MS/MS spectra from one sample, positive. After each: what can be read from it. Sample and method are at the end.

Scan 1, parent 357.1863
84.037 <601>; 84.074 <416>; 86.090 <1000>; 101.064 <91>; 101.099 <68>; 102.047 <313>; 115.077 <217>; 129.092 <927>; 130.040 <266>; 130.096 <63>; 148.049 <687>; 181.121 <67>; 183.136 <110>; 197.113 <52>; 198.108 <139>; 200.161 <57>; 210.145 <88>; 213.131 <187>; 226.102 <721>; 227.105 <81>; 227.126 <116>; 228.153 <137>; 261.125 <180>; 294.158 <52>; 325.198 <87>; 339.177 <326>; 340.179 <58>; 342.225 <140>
Neutral losses: H2O to 339.177. Fragments with one fitting formula: 129.092 C7H13O2+. RT = 2.3 min

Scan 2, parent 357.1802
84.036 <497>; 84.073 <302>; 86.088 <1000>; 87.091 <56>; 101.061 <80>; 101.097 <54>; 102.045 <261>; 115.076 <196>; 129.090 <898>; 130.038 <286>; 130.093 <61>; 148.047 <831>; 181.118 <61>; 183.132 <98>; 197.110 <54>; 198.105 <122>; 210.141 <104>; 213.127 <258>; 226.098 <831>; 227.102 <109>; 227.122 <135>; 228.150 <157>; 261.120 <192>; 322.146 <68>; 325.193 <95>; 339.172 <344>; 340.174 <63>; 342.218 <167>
Neutral losses: H2O to 339.172. Fragments with one fitting formula: 101.061 C5H9O2+. RT = 2.3 min

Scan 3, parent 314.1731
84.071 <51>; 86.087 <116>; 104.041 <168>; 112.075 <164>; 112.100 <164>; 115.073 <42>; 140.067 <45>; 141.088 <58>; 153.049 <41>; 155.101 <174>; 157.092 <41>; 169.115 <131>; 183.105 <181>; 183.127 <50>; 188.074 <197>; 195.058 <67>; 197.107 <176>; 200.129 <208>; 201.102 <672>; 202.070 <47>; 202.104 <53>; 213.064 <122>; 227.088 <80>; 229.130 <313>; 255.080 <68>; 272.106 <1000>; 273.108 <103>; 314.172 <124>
Ion formula probably C17H25NNaO3+. The call may need more than this one scan. Much of the strong signal is not assigned to this ion. RT = 2.3 min

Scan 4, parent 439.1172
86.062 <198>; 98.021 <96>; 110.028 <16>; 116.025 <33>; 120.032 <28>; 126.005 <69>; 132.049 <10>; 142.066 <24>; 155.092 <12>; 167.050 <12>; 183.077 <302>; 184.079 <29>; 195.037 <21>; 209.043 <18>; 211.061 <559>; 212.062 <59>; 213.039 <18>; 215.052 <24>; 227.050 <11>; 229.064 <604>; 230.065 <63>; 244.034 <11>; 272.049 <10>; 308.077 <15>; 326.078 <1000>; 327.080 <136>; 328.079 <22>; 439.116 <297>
Candidate ion formulas, none certain: C19H23N2O8S+ (95% of fragment height). Fragments with one fitting formula: 86.062 C4H8NO+. RT = 2.6 min

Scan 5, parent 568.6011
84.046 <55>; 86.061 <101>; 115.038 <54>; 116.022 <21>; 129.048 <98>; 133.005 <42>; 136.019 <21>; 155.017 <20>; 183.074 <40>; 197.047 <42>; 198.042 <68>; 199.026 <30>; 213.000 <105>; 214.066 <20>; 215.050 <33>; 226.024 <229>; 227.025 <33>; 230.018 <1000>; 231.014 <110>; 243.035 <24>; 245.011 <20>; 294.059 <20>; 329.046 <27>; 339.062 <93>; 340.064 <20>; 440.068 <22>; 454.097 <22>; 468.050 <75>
Fragments with one fitting formula: 86.061 C4H8NO+, 84.046 C4H6NO+. RT = 2.6 min

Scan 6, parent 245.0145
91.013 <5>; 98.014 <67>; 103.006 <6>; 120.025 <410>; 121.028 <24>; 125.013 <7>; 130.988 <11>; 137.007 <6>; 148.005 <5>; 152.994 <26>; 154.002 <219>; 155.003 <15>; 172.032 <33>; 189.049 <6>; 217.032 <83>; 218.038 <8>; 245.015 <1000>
Candidate ion formulas, none certain: C8H10N2O3PS+ (79% of fragment height). RT = 2.6 min

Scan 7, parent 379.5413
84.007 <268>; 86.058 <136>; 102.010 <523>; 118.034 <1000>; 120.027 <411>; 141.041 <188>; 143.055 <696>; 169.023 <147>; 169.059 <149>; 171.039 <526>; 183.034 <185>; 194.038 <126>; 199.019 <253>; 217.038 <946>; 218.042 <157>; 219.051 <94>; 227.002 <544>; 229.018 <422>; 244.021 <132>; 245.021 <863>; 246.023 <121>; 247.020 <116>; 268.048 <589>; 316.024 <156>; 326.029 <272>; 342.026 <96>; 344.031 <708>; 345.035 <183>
Fragments with one fitting formula: 171.039 C6H7N2O4+, 84.007 C3H2NO2+. RT = 2.7 min

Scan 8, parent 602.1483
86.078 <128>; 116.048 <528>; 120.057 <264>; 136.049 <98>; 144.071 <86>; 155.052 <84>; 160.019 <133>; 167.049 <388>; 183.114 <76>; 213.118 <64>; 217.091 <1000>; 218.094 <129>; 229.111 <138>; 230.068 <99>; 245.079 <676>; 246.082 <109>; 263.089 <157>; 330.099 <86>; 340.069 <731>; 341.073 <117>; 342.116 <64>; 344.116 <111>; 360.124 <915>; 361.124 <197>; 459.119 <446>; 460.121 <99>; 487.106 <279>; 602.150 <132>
Candidate ion formulas, none certain: C32H28NO9S+ (97% of fragment height). RT = 2.8 min

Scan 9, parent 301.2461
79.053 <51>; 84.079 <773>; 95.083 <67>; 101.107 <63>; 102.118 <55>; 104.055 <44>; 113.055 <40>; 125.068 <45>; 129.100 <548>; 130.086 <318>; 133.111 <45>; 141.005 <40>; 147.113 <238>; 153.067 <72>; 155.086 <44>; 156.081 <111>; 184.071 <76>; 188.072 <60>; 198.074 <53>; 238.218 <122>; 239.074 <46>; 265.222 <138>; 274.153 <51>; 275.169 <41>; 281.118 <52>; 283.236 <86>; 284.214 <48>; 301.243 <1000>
Neutral losses: H2O to 283.236. Fragments with one fitting formula: 101.107 C5H13N2+, 84.079 C5H10N+. RT = 3.0 min

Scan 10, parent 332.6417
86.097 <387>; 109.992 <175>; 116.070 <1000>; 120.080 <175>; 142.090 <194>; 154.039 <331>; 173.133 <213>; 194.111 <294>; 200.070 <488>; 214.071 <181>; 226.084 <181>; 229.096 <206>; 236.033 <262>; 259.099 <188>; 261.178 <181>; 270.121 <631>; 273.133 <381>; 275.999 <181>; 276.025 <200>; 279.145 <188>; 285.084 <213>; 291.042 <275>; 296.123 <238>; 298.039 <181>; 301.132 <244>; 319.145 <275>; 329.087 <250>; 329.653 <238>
Fragments with one fitting formula: 116.070 C5H10NO2+, 86.097 C5H12N+. RT = 3.2 min

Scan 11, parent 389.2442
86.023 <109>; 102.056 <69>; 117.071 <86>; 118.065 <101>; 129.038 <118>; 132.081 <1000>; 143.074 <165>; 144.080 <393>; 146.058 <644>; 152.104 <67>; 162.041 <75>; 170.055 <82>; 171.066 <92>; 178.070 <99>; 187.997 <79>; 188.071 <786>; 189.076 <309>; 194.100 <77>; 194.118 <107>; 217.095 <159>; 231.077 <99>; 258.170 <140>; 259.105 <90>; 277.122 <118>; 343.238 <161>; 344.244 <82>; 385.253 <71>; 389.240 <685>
Ion C22H33N2O4+, likely [M+H]+ of C22H32N2O4; structure open. RT = 3.5 min.
Peaks:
  86.023 = C3H4NO2+
  102.056 = C4H8NO2+
  117.071 = C9H9+
  118.065 = C8H8N+
  132.081 = C9H10N+
  144.080 = C10H10N+
  171.066 = C8H11O4+
  188.071 = C11H10NO2+
  194.118 = C11H16NO2+
  217.095 = C12H13N2O2+
  231.077 = C12H11N2O3+
  258.170 = C13H24NO4+
  343.238 = C21H31N2O2+ (CH2O2 lost)
  389.240 = C22H33N2O4+ (precursor)
Ranked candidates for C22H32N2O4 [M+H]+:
  O=C(CCCCCCCCCCO)NC(Cc1c[nH]c2ccccc12)C(=O)O: 0.38
  CC(O)CCCCCCCCC(=O)NC(Cc1c[nH]c2ccccc12)C(=O)O (in silico): 0.05
  something else: 0.57

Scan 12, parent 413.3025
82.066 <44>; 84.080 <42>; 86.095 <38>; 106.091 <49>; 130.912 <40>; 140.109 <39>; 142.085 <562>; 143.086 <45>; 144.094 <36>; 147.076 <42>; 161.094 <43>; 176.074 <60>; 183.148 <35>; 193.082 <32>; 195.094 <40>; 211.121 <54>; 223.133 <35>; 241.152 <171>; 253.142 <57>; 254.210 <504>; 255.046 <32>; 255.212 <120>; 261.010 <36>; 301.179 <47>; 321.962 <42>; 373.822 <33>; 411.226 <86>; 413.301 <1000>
Candidate ion formulas, none certain: C22H41N2O5+ (66% of fragment height). Fragments with one fitting formula: 147.076 C5H11N2O3+, 84.080 C5H10N+, 82.066 C5H8N+. RT = 3.5 min

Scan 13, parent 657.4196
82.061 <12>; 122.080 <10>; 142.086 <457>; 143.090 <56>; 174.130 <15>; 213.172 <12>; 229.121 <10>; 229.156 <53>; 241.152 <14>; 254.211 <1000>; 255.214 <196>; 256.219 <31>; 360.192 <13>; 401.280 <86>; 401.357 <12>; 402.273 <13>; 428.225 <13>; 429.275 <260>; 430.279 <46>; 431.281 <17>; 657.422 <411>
Ion formula probably C36H57N4O7+. RT = 3.8 min.
Peaks:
  142.086 = C7H12NO2+
  229.156 = C11H21N2O3+
  254.211 = C15H28NO2+
  657.422 = C36H57N4O7+ (precursor)

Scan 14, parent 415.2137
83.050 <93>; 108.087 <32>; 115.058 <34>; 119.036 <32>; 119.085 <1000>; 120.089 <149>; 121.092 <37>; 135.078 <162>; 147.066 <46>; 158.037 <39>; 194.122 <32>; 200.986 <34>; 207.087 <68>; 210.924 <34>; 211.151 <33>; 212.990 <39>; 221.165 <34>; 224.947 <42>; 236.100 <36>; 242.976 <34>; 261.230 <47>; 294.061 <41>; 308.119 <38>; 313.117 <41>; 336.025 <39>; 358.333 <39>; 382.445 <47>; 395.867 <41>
Ion formula probably C24H31O6+. RT = 4.1 min.
Peaks:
  83.050 = C5H7O+
  119.085 = C9H11+
  147.066 = C6H11O4+
  207.087 = C8H15O6+

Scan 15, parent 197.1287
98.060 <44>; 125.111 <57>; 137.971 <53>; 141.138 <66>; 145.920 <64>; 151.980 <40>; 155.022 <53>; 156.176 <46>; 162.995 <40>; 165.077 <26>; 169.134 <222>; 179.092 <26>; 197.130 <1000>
Ion formula probably C10H17N2O2+. RT = 8.0 min

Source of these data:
Species named by the depositors: Escherichia coli
Mass spectrometer: maXis 4G
Study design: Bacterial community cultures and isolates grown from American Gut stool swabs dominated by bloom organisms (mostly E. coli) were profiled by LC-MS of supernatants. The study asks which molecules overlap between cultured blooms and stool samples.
Extract: solid-phase extraction, methanol eluate
Medium: tryptic soy broth
Material: culture supernatant
Study: AMG Bloom Attack
Repository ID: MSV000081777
